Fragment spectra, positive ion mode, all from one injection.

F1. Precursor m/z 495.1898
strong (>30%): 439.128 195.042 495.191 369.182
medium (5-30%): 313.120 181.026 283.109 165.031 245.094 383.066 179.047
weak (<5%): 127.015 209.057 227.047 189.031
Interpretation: Neutral losses: C4H8 to 439.128. Candidate ion formulas, none certain: C21H37O9P2+, score 0.88. The first would be C21H36O9P2 as [M+H]+. Assuming C21H37O9P2+: fragment formulas: 439.128 C17H29O9P2+, 383.066 C13H21O9P2+, 369.182 C19H30O5P+, 313.120 C15H22O5P+, 283.109 C14H20O4P+, 245.094 C11H18O4P+, 209.057 C7H14O5P+, 195.042 C6H12O5P+, 181.026 C5H10O5P+, 179.047 C6H12O4P+, 165.031 C5H10O4P+, 127.015 C2H8O4P+. Retention 199 s.

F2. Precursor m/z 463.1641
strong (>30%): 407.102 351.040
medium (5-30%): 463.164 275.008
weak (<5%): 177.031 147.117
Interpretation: Neutral losses: C4H8 to 407.102. Candidate ion formulas, none certain: C20H33O8P2+, score 0.16. Retention 219 s.

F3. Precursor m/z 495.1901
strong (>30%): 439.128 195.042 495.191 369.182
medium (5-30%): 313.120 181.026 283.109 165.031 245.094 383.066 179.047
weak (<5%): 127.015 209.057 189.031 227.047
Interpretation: Neutral losses: C4H8 to 439.128. Candidate ion formulas, none certain: C21H37O9P2+, score 0.80. The first would be C21H36O9P2 as [M+H]+. Assuming C21H37O9P2+: peaks explained: 439.128 C17H29O9P2+, 383.066 C13H21O9P2+, 369.182 C19H30O5P+, 313.120 C15H22O5P+, 283.109 C14H20O4P+, 245.094 C11H18O4P+, 195.042 C6H12O5P+, 181.026 C5H10O5P+, 179.047 C6H12O4P+, 165.031 C5H10O4P+, 127.015 C2H8O4P+. Retention 228 s.

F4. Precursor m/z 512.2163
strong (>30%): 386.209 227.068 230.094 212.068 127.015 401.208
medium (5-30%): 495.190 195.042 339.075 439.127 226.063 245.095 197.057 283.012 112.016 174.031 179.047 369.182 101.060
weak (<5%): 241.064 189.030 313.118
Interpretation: Neutral losses: NH3 to 495.190. Candidate ion formulas, none certain: C21H40NO9P2+, score 0.87. Assuming C21H40NO9P2+: fragment formulas: 495.190 C21H37O9P2+, 439.127 C17H29O9P2+, 401.208 C20H34O6P+, 386.209 C19H33NO5P+, 369.182 C19H30O5P+, 339.075 C12H21O7P2+, 230.094 C10H17NO3P+, 227.068 C7H16O6P+, 226.063 C10H13NO3P+, 212.068 C6H15NO5P+, 197.057 C6H14O5P+, 195.042 C6H12O5P+, 179.047 C6H12O4P+, 174.031 C6H9NO3P+, 127.015 C2H8O4P+, 101.060 C5H9O2+. Retention 242 s.

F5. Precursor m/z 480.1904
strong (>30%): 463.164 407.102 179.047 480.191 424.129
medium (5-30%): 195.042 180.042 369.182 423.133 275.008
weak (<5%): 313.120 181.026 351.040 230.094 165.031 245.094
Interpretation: Neutral losses: NH3 to 463.164, C4H8 to 424.129. Retention 242 s.

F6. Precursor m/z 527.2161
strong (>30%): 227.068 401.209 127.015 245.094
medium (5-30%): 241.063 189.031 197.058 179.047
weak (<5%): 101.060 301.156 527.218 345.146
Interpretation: Ion C22H41O10P2+, likely [M+H]+ of C22H40O10P2; structure open. Retention 249 s.
Ranked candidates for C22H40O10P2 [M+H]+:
  COP(=O)(OC)OCC(CO)(CO)COP(=O)(OC)Oc1ccc(C(C)(C)C)cc1C(C)(C)C (in silico) (0.14)
  something else (0.86)
Assigned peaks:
  527.218: precursor
  401.209: C20H34O6P+
  245.094: C11H18O4P+
  241.063: C11H14O4P+
  227.068: C7H16O6P+
  197.058: C6H14O5P+
  189.031: C7H10O4P+
  179.047: C6H12O4P+
  127.015: C2H8O4P+

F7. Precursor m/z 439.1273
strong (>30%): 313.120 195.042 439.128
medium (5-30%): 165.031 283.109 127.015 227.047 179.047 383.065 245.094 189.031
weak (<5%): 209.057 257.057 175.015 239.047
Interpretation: Candidate ion formulas, none certain: C17H29O9P2+, score 0.55; C22H25NaO6P+, score 0.29. The first would be C17H28O9P2 as [M+H]+. Assuming C17H29O9P2+: fragment formulas: 383.065 C13H21O9P2+, 313.120 C15H22O5P+, 283.109 C14H20O4P+, 245.094 C11H18O4P+, 227.047 C10H12O4P+, 209.057 C7H14O5P+, 195.042 C6H12O5P+, 189.031 C7H10O4P+, 179.047 C6H12O4P+, 165.031 C5H10O4P+, 127.015 C2H8O4P+. Retention 252 s.

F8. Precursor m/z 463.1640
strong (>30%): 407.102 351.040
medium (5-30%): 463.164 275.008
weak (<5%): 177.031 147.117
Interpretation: Neutral losses: C4H8 to 407.102. Candidate ion formulas, none certain: C20H33O8P2+, score 0.12. Retention 260 s.

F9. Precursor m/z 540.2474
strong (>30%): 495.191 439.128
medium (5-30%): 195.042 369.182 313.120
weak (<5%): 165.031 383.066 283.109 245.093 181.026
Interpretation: Neutral losses: C2H7N to 495.191. Candidate ion formulas, none certain: C23H44NO9P2+, score 0.49; C28H40NNaO6P+, score 0.17. Retention 275 s.

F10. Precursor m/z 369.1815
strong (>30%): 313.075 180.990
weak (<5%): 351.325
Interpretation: Best ion formula, uncertain: C21H25N2O4+. This scan alone may not settle the call. Much of the strong signal is not assigned to this ion. Retention 276 s.

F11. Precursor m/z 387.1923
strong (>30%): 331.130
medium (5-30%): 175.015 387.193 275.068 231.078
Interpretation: Neutral losses: C4H8 to 331.130. Candidate ion formulas, none certain: C19H32O6P+, score 0.61; C24H28NaO3+, score 0.09. The first would be C19H31O6P as [M+H]+. Assuming C19H32O6P+: peaks explained: 331.130 C15H24O6P+, 275.068 C11H16O6P+, 231.078 C10H16O4P+, 175.015 C6H8O4P+. Retention 276 s.

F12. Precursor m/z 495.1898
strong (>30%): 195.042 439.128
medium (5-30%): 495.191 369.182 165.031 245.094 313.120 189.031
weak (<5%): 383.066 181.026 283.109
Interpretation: Neutral losses: C4H8 to 439.128. Candidate ion formulas, none certain: C21H37O9P2+, score 0.87. The first would be C21H36O9P2 as [M+H]+. Assuming C21H37O9P2+: main product ions: 439.128 C17H29O9P2+, 369.182 C19H30O5P+, 313.120 C15H22O5P+, 245.094 C11H18O4P+, 195.042 C6H12O5P+, 189.031 C7H10O4P+, 165.031 C5H10O4P+. Retention 279 s.

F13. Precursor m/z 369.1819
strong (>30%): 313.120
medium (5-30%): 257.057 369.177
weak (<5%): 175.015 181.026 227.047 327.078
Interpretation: Neutral losses: C4H8 to 313.120. Candidate ion formulas, none certain: C19H30O5P+, score 0.64; C21H30KO3+, score 0.10. The first would be C19H29O5P as [M+H]+. Assuming C19H30O5P+: main product ions: 313.120 C15H22O5P+, 257.057 C11H14O5P+, 181.026 C5H10O5P+, 175.015 C6H8O4P+. Retention 300 s.

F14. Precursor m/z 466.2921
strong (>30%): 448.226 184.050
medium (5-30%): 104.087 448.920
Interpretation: Best ion formula, uncertain: C22H45NO7P+. This scan alone may not settle the call. Much of the strong signal is not assigned to this ion. Retention 308 s.

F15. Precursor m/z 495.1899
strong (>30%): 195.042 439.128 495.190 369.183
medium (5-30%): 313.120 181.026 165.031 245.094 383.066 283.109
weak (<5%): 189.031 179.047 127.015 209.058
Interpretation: Neutral losses: C4H8 to 439.128. Candidate ion formulas, none certain: C21H37O9P2+, score 0.84. The first would be C21H36O9P2 as [M+H]+. Assuming C21H37O9P2+: assigned ions: 439.128 C17H29O9P2+, 383.066 C13H21O9P2+, 369.183 C19H30O5P+, 313.120 C15H22O5P+, 283.109 C14H20O4P+, 245.094 C11H18O4P+, 195.042 C6H12O5P+, 181.026 C5H10O5P+, 165.031 C5H10O4P+. Retention 310 s.

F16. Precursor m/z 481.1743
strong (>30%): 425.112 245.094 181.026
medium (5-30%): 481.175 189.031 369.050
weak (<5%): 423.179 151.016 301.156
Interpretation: Neutral losses: C4H8 to 425.112. Candidate ion formulas, none certain: C20H35O9P2+, score 0.41; C25H31NaO6P+, score 0.13. Retention 312 s.

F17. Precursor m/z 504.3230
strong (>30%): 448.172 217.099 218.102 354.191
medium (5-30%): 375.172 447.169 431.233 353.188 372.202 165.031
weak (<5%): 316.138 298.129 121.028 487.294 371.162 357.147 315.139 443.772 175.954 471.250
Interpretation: Best ion formula, uncertain: C29H47NO4P+. Retention 326 s.

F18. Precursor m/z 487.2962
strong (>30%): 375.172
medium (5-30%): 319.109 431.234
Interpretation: [M+H]+ of C29H43O4P; best candidate, uncertain: CC(C)(C)c1cc2c(c(C(C)(C)C)c1)OP(=O)(O)Oc1c(cc(C(C)(C)C)cc1C(C)(C)C)C2. Retention 331 s.
Ranked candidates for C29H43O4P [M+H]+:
  CC(C)(C)c1cc2c(c(C(C)(C)C)c1)OP(=O)(O)Oc1c(cc(C(C)(C)C)cc1C(C)(C)C)C2 (0.54)
  CC(C)(C)c1ccc2c(C(C)(C)C)c1Cc1c(C(C)(C)C)ccc(c1C(C)(C)C)OP(=O)(O)O2 (0.04)
  COP1(=O)Oc2c(cc(C(C)(C)C)cc2C(C)(C)C)-c2cc(C(C)(C)C)cc(C(C)(C)C)c2O1 (0.04)
  CC(C)(C)c1cc2c(c(C(C)(C)C)c1)Cc1c(cc(C(C)(C)C)cc1C(C)(C)C)OP(=O)(O)O2 (0.04)
  something else (0.34)
Assigned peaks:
  431.234: C25H36O4P+ loss of C4H8
  375.172: C21H28O4P+
  319.109: C17H20O4P+

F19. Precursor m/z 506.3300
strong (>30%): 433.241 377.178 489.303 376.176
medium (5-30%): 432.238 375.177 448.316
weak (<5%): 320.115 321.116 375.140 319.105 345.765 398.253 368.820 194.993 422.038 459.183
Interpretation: Best ion formula, uncertain: C29H47NO4P+. What was isolated is the M+2 isotope of that ion. Retention 355 s.

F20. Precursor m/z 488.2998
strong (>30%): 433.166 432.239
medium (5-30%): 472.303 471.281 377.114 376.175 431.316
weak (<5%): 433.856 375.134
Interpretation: Best ion formula, uncertain: C29H44O4P+. What was isolated is the M+1 isotope of that ion. Retention 363 s.

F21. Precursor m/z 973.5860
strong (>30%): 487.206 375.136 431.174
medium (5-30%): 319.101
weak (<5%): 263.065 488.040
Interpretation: Best ion formula, uncertain: C58H87O8P2+. This scan alone may not settle the call. Retention 375 s.
Ranked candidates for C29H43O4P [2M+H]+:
  CC(C)(C)c1cc2c(c(C(C)(C)C)c1)OP(=O)(O)Oc1c(cc(C(C)(C)C)cc1C(C)(C)C)C2 (0.30)
  something else (0.70)
Assigned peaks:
  487.206: C37H27O+
  431.174: C20H33O6P2+
  375.136: C20H24O5P+

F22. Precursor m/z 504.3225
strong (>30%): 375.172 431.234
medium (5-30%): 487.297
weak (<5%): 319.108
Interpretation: Best ion formula, uncertain: C29H47NO4P+. Retention 376 s.
Ranked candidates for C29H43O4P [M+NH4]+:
  CC(C)(C)c1cc2c(c(C(C)(C)C)c1)OP(=O)(O)Oc1c(cc(C(C)(C)C)cc1C(C)(C)C)C2 (0.47)
  something else (0.53)
Assigned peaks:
  487.297: C29H44O4P+ loss of NH3
  431.234: C25H36O4P+ loss of C4H11N
  375.172: C21H28O4P+
  319.108: C17H20O4P+

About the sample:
Mass spectrometer: LTQ Velos ETD
Run type: pooled QC
Method: lipidomics LC-MS/MS positive mode
Data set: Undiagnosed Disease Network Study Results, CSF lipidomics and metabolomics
Tags: metabolomics, lipidomics, rare disease, undiagnosed diseases, cerebrospinal fluid
